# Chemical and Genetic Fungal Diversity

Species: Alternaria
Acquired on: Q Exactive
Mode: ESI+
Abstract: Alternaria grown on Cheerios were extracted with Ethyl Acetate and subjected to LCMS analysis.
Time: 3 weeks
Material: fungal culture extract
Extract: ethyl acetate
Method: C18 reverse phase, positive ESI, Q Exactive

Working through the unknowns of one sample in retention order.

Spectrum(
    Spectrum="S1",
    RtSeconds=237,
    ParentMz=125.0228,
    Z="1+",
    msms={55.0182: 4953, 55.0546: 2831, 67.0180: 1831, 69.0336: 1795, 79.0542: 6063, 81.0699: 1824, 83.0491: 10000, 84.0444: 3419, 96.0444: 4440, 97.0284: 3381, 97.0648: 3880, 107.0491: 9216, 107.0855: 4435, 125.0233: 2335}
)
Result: Neutral losses: CO to 97.0284. Fragments with one fitting formula: 97.0284 C5H5O2+, 69.0336 C4H5O+, 67.0180 C4H3O+, 55.0182 C3H3O+. No formula scored well. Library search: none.

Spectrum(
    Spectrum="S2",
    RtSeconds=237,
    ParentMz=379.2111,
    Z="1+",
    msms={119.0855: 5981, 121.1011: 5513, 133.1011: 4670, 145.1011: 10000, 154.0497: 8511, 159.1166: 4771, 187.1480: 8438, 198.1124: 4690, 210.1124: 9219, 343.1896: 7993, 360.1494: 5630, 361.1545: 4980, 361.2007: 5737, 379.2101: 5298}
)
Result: C21H31O6+; most likely C21H30O6 as [M+H]+. No structure assigned. Estimated probability 0.82.
Peaks:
- 119.0855 C9H11+
- 133.1011 C10H13+
- 145.1011 C11H13+
- 159.1166 C12H15+
- 187.1480 C14H19+
- 343.1896 C21H27O4+
- 361.2007 C21H29O5+
- 379.2101 precursor

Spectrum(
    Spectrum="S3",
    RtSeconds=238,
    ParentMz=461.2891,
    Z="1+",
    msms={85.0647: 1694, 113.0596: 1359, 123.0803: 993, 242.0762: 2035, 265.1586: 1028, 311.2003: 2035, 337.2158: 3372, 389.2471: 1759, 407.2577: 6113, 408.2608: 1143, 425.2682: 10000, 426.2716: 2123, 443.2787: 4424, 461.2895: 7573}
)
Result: C27H41O6+; most likely C27H40O6 as [M+H]+. No structure assigned. Estimated probability 0.79.
Peaks:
- 85.0647 C5H9O+
- 113.0596 C6H9O2+
- 123.0803 C8H11O+
- 311.2003 C21H27O2+
- 389.2471 C27H33O2+
- 407.2577 C27H35O3+
- 425.2682 C27H37O4+
- 443.2787 C27H39O5+
- 461.2895 precursor

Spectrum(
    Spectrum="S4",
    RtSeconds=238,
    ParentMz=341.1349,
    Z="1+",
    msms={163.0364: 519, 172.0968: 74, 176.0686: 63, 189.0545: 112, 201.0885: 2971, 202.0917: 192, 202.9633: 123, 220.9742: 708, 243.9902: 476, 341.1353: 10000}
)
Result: Best ion formula, uncertain: C18H22NaO5+. Another ion of the same compound would help confirm this. Estimated probability 0.75.
Peaks:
- 163.0364 C7H8NaO3+
- 201.0885 C11H14NaO2+
- 341.1353 precursor

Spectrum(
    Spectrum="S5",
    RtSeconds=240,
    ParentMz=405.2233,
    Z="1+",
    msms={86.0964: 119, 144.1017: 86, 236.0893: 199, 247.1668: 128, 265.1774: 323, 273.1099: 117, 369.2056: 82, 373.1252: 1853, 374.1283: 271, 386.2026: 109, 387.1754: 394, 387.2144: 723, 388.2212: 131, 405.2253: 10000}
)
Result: C21H34NaO6+; most likely C21H34O6 as [M+Na]+. No structure assigned.

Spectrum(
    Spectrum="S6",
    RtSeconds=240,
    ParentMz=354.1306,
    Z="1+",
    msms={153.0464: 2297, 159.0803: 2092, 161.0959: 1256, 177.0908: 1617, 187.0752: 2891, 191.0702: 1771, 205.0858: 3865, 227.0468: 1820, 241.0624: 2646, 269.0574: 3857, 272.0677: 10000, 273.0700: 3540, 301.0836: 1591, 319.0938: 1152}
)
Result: Best ion formula, uncertain: C14H25ClNO7+. Estimated probability 0.79.
Peaks:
- 153.0464 C9H10Cl+
- 159.0803 C11H11O+
- 161.0959 C11H13O+
- 177.0908 C11H13O2+
- 187.0752 C12H11O2+
- 191.0702 C11H11O3+
- 205.0858 C12H13O3+
- 227.0468 C11H12ClO3+
- 241.0624 C12H14ClO3+
- 269.0574 C13H14ClO4+
- 272.0677 C12H15ClNO4+
- 301.0836 C14H18ClO5+
- 319.0938 C14H20ClO6+

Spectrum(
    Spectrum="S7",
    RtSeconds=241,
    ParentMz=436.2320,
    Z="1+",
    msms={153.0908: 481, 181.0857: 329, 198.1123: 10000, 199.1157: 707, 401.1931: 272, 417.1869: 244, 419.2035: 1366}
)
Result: Ranked ion formulas (unconfirmed): C23H34NO7+ (65% of fragment height). If right, neutral C23H30O7, [M+NH4]+. If C23H34NO7+: fragments: 198.1123 C10H16NO3+, 153.0908 C9H13O2+. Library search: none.

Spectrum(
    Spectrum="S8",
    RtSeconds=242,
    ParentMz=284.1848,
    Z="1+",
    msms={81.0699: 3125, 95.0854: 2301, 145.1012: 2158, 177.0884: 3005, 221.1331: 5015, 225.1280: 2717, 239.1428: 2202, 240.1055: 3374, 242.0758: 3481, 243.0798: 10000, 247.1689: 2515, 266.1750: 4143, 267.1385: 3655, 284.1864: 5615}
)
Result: Composition C15H26NO4+; not identified further. Estimated probability 0.93.
Peaks:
- 81.0699 C6H9+
- 95.0854 C7H11+
- 145.1012 C11H13+
- 266.1750 C15H24NO3+
- 284.1864 precursor

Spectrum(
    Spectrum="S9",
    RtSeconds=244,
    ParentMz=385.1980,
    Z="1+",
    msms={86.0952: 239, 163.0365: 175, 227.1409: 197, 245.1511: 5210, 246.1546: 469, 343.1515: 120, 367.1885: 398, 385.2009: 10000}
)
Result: Ranked ion formulas (unconfirmed): C21H30NaO5+ (62% of fragment height). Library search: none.

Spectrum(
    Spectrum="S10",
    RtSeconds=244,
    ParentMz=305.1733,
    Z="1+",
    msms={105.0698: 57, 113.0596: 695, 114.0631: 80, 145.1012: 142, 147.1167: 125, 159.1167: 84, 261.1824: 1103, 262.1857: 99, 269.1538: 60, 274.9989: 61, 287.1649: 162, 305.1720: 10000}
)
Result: Best ion formula, uncertain: C16H26NaO4+. Estimated probability 0.68.
Peaks:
- 105.0698 C8H9+
- 113.0596 C6H9O2+
- 145.1012 C11H13+
- 147.1167 C11H15+
- 159.1167 C12H15+
- 261.1824 C15H26NaO2+
- 305.1720 precursor

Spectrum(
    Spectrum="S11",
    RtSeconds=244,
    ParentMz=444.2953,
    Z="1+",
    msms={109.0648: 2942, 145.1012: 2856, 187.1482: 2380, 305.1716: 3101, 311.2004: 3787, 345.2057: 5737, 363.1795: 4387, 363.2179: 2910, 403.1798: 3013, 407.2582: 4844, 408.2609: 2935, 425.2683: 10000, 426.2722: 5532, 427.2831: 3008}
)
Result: Best ion formula, uncertain: C23H42NO7+. Another ion of the same compound would help confirm this. Estimated probability 0.52.
Peaks:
- 109.0648 C7H9O+
- 145.1012 C11H13+
- 187.1482 C14H19+
- 311.2004 C21H27O2+
- 345.2057 C21H29O4+

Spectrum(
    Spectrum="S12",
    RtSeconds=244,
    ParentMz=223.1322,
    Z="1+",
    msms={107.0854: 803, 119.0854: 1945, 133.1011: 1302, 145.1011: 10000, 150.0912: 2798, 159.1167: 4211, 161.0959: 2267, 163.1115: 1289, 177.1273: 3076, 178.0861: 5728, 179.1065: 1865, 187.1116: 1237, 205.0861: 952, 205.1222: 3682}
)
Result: C13H19O3+; most likely C13H18O3 as [M+H]+. No structure assigned. Estimated probability 0.80.
Peaks:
- 107.0854 C8H11+
- 119.0854 C9H11+
- 133.1011 C10H13+
- 145.1011 C11H13+
- 159.1167 C12H15+
- 161.0959 C11H13O+
- 163.1115 C11H15O+
- 177.1273 C12H17O+
- 179.1065 C11H15O2+
- 187.1116 C13H15O+
- 205.1222 C13H17O2+

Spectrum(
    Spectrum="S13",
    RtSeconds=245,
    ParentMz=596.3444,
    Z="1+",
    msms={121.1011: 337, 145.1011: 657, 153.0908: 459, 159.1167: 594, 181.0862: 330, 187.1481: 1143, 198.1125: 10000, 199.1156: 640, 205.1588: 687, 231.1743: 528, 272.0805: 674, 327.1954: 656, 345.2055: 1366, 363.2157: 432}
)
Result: Fragments with one fitting formula: 159.1167 C12H15+, 145.1011 C11H13+. Ranked ion formulas (unconfirmed): C31H50NO10+ (87% of fragment height). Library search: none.

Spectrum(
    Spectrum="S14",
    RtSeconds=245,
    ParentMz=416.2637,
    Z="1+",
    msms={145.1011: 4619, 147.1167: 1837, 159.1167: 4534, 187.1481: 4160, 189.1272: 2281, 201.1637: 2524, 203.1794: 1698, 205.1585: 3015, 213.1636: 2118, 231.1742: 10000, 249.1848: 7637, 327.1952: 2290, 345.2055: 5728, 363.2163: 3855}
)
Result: C21H38NO7+; most likely C21H34O7 as [M+NH4]+. No structure assigned. Estimated probability 0.91.
Peaks:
- 145.1011 C11H13+
- 147.1167 C11H15+
- 159.1167 C12H15+
- 187.1481 C14H19+
- 189.1272 C13H17O+
- 201.1637 C15H21+
- 203.1794 C15H23+
- 205.1585 C14H21O+
- 213.1636 C16H21+
- 249.1848 C16H25O2+
- 327.1952 C21H27O3+
- 345.2055 C21H29O4+
- 363.2163 C21H31O5+

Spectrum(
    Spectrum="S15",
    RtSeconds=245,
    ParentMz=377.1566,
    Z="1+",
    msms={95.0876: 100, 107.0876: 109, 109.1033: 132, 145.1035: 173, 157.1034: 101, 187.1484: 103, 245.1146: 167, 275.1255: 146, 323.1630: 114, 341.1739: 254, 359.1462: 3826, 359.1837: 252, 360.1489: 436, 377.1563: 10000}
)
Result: C18H26NaO7+; most likely C18H26O7 as [M+Na]+. No structure assigned. This scan alone may not settle the call. Estimated probability 0.89.
Peaks:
- 245.1146 C13H18NaO3+
- 359.1462 C18H24NaO6+
- 377.1563 precursor
